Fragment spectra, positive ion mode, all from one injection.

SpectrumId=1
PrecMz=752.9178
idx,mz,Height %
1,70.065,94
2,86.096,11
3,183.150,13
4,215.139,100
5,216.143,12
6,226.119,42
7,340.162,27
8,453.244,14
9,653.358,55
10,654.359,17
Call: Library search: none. Formula: undetermined. Small ions: 70.065 C4H8N+. Eluted at 9.3 min.

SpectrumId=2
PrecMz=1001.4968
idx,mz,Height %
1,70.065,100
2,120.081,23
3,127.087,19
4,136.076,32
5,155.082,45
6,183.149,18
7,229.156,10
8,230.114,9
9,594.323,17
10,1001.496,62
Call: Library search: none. Formula: undetermined. Small ions: 155.082 C7H11N2O2+, 136.076 C8H10NO+, 127.087 C6H11N2O+, 120.081 C8H10N+, 70.065 C4H8N+. Eluted at 9.3 min.

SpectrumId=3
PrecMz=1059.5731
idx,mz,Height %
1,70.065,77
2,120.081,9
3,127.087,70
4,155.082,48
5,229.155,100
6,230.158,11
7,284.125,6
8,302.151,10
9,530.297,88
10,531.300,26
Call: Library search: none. Formula: undetermined. Small ions: 155.082 C7H11N2O2+, 127.087 C6H11N2O+, 120.081 C8H10N+, 70.065 C4H8N+. Eluted at 9.3 min.

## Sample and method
Organism: Pseudomonas aeruginosa
MS platform: timsTOF Pro
Medium: LB medium
Method: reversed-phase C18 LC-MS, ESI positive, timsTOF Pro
Strain: isolate CH2706
Extract: methanol
Material: bacterial cell pellet
Time: grown to OD600 about 2
Dataset: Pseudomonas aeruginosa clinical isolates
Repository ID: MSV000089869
